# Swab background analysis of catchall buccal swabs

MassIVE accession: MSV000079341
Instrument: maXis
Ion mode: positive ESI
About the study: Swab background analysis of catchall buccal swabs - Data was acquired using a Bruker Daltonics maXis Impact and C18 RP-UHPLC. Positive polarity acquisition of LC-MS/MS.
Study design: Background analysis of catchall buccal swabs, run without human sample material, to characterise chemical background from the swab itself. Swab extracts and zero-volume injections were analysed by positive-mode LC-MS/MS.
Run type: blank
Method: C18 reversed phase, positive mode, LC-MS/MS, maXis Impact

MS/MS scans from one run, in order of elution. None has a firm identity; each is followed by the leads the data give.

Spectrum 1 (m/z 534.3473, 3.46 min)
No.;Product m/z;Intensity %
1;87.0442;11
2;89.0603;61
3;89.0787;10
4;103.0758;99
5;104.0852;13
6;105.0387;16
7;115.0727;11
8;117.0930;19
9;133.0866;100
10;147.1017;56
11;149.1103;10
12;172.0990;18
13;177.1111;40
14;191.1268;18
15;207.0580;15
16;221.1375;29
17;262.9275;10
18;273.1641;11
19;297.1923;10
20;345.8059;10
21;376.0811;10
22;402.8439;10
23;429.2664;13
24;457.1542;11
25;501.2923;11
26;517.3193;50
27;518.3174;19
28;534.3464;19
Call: Precursor loses NH3 to 517.3193. Ion C23H52NO12+, likely [M+NH4]+ of C23H48O12; structure open.
Structure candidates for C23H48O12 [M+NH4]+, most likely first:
- COCCOCCOCCOCCOCCOCCOCCOCCOCCOCCOCCO 0.29
- OCCCOCCOCCOCCOCCOCCOCCOCCOCCOCCOCCO 0.05
- OCCOCCCOCCOCCOCCOCCOCCOCCOCCOCCOCCO (in silico) 0.05
- other 0.61

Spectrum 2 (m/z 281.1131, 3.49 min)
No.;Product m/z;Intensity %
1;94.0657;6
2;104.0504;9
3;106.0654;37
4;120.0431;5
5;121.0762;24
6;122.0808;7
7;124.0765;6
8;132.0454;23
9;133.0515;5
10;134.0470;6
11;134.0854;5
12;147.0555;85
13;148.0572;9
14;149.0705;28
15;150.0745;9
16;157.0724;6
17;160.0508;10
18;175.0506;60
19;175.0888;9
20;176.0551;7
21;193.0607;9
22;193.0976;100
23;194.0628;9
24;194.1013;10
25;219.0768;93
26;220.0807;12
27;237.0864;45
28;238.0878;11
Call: Precursor loses C5H8O4 to 149.0705. Ion C13H17N2O5+, likely [M+H]+ of C13H16N2O5; structure open.
Structure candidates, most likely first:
- Cc1ccc(NC(=O)OCCO)cc1NC(=O)OCCO as [M+H-H2O]+ 0.11
- C=COC(=O)Nc1cc(NC(=O)OCCO)ccc1C as [M+H]+ (in silico) 0.03
- other 0.86

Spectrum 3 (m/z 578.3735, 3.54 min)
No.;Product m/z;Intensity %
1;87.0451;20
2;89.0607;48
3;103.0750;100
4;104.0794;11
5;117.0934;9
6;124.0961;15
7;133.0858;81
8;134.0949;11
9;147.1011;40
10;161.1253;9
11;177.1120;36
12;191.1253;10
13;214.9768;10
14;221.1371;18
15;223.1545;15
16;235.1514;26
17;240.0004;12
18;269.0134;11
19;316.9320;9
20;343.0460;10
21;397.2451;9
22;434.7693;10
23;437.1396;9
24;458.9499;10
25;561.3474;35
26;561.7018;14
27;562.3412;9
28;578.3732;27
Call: Precursor loses NH3 to 561.3474. Ion C25H56NO13+, likely [M+NH4]+ of C25H52O13; structure open. Likely class: Organooxygen compounds.
Structure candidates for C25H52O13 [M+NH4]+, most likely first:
- COCCOCCOCCOCCOCCOCCOCCOCCOCCOCCOCCOCCO 0.30
- OCCOCCOCCOCCOCCOCCCOCCOCCOCCOCCOCCOCCO (in silico) 0.07
- CC(O)COCCOCCOCCOCCOCCOCCOCCOCCOCCOCCOCCO 0.04
- other 0.59

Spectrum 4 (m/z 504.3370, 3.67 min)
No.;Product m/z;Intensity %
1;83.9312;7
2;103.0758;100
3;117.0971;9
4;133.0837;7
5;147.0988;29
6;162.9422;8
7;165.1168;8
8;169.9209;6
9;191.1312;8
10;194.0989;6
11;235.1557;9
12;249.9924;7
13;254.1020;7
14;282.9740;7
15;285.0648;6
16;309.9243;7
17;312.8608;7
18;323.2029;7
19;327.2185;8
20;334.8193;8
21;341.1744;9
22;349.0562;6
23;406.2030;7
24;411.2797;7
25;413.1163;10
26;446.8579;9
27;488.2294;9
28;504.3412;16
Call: [M+NH4]+ of C22H46O11, probably COCCOCCOCCOCCOCCOCCOCCOCCOCCOCCOC.
Structure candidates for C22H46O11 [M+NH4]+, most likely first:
- COCCOCCOCCOCCOCCOCCOCCOCCOCCOCCOC 0.71
- other 0.29

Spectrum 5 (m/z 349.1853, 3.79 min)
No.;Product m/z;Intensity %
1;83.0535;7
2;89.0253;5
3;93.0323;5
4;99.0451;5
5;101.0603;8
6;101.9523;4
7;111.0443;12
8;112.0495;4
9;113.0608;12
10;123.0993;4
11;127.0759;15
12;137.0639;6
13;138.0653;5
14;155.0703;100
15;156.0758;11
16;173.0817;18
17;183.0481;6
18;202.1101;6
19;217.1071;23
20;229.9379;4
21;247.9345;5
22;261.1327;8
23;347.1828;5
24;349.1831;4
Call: Ion C16H29O8+, likely [M+H]+ of C16H28O8; structure open.

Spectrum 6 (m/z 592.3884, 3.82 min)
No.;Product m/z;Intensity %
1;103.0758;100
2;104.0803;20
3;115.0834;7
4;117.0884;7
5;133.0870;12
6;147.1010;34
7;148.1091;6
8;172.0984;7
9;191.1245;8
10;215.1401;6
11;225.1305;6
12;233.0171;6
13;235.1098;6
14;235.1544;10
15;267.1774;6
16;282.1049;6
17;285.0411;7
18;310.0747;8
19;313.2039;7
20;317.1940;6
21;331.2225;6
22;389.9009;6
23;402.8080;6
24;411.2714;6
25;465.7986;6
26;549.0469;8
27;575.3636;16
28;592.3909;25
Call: Precursor loses NH3 to 575.3636. Formula candidates: C32H54N3O7+ (85% of fragment height). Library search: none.

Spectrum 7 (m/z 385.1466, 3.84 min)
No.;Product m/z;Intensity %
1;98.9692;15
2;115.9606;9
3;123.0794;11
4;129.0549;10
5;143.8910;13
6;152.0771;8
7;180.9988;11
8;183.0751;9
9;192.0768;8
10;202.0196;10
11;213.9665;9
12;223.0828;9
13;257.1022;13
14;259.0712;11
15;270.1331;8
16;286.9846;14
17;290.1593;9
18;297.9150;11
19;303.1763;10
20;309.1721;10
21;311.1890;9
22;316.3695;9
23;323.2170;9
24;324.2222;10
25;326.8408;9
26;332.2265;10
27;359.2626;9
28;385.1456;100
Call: Tentative composition C16H26NaO9+. Another ion of the same compound would help confirm this.

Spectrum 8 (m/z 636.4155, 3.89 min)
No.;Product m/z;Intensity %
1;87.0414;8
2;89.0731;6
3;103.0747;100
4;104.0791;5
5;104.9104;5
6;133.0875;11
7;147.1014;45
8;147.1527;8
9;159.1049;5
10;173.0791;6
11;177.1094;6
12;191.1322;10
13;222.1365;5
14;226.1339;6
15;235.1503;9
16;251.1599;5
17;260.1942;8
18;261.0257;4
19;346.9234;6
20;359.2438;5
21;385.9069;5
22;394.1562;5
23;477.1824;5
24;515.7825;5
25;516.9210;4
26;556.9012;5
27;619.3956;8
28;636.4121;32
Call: Ion C28H62NO14+, likely [M+NH4]+ of C28H58O14; structure open. Likely class: Organooxygen compounds. A better scan would help confirm this.
Structure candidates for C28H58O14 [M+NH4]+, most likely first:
- COCCOCCOCCOCCOCCOCCOCCOCCOCCOCCOCCOCCOCCOC 0.39
- other 0.61

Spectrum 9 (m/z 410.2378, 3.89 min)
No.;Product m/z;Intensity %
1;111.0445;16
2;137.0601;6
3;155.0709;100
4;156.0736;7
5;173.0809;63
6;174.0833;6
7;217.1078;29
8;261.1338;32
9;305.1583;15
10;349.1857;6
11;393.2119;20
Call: Precursor loses NH3 to 393.2119. Ion C18H36NO9+, likely [M+NH4]+ of C18H32O9; structure open.
Structure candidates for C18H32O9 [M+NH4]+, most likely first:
- O=C1CCCCC(=O)OCCOCCOCCOCCOCCOCCO1 (in silico) 0.12
- other 0.88

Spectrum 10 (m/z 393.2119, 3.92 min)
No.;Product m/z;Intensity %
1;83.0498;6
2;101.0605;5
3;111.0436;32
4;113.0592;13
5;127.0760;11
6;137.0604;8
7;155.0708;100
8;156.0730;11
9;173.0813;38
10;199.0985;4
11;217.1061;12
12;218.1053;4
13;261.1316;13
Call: Ion C18H33O9+, likely [M+H]+ of C18H32O9; structure open.

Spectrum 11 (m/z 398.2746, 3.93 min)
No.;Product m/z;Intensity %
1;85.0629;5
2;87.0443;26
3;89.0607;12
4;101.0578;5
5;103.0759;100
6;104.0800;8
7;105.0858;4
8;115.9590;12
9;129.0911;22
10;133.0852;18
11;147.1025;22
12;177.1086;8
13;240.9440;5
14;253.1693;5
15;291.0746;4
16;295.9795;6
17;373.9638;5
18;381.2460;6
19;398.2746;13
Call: Tentatively C=CCOCCOCCOCCOCCOCCOCCOCCOC (C18H36O8, [M+NH4]+). Likely class: Organooxygen compounds.
Structure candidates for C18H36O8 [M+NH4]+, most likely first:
- C=CCOCCOCCOCCOCCOCCOCCOCCOC 0.64
- other 0.36

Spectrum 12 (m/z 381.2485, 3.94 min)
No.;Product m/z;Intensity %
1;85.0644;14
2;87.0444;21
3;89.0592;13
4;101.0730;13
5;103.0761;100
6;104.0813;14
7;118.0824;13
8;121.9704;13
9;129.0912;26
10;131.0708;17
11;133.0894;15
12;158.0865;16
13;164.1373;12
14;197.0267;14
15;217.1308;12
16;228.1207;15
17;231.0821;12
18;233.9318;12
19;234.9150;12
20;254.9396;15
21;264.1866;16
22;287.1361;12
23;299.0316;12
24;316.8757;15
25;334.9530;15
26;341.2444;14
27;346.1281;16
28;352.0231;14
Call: Tentative composition C18H37O8+. Much of the strong signal is not assigned to this ion.

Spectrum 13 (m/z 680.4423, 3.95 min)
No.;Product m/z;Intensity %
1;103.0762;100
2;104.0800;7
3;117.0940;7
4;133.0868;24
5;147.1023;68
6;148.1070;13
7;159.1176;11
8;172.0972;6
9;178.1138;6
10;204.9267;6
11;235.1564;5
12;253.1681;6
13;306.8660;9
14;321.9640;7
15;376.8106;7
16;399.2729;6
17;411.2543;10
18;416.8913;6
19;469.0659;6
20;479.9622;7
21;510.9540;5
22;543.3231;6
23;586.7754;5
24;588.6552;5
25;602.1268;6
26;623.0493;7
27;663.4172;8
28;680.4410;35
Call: Formula candidates: C43H58N3O4+ (66% of fragment height). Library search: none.

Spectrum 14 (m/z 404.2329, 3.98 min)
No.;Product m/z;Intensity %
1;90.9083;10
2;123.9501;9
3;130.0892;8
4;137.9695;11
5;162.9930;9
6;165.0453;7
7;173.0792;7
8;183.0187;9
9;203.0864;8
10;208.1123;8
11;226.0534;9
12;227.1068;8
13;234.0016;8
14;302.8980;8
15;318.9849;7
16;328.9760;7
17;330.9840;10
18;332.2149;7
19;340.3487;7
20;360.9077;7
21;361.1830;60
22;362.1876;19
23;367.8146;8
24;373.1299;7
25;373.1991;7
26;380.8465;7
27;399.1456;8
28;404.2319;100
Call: The ion is C25H30N3O2+. A better scan would help confirm this.

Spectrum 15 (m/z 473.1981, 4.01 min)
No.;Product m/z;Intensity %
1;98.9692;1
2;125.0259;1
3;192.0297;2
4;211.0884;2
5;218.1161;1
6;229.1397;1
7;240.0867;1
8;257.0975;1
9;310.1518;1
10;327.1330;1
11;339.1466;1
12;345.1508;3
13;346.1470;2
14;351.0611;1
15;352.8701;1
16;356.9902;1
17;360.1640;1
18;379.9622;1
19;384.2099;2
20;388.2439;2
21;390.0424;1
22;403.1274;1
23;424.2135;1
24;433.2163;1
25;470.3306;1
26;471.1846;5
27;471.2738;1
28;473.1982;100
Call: Tentative composition C20H34NaO11+. Another ion of the same compound would help confirm this.

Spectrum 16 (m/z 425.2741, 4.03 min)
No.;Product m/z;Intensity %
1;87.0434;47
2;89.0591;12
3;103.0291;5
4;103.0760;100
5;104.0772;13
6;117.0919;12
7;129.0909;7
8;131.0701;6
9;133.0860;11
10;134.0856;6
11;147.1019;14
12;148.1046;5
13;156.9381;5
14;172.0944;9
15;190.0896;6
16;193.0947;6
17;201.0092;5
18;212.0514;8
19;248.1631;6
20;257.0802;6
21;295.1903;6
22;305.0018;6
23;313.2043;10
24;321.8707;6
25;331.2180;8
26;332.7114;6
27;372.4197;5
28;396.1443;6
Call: Ion C20H41O9+, likely [M+H]+ of C20H40O9; structure open. Likely class: Organooxygen compounds. A better scan would help confirm this.
Structure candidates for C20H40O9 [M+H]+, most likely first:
- C=CCOCCOCCOCCOCCOCCOCCOCCOCCOC 0.42
- C=C(C)OCCOCCOCCOCCOCCOCCOCCOCCOC (in silico) 0.03
- other 0.55

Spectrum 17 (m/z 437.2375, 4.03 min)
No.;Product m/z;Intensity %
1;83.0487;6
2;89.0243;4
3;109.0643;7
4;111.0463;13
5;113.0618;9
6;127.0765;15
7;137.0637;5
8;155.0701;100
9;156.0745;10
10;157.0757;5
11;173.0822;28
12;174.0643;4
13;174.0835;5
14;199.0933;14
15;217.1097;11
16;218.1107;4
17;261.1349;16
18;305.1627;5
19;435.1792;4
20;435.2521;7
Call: Ion C20H37O10+, likely [M+H]+ of C20H36O10; structure open.
Structure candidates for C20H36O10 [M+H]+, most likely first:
- O=C1CCCCC(=O)OCCOCCOCCOCCOCCOCCOCCO1 (in silico) 0.14
- other 0.86

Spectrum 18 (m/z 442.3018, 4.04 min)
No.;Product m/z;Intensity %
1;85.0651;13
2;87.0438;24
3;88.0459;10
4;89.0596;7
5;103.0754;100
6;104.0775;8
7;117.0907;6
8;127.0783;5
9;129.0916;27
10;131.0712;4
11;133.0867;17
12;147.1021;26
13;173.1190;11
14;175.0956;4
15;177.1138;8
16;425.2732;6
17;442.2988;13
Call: Ion C20H44NO9+, likely [M+NH4]+ of C20H40O9; structure open.
Structure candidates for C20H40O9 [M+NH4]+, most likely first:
- C=CCOCCOCCOCCOCCOCCOCCOCCOCCOC 0.44
- COCCOCCOCCOCCOCCOCCOCCC(=O)OC(C)(C)C 0.04
- C=C(C)OCCOCCOCCOCCOCCOCCOCCOCCOC (in silico) 0.03
- other 0.49

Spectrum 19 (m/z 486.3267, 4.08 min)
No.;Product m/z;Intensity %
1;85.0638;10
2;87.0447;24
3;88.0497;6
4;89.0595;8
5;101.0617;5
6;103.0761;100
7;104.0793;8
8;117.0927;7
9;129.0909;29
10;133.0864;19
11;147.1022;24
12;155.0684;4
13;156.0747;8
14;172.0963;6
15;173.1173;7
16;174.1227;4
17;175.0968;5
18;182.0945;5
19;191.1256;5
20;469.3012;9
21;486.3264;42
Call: Tentatively C=CCOCCOCCOCCOCCOCCOCCOCCOCCOCCOC (C22H44O10, [M+NH4]+). Likely class: Organooxygen compounds.
Structure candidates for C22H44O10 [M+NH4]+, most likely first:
- C=CCOCCOCCOCCOCCOCCOCCOCCOCCOCCOC 0.58
- other 0.42
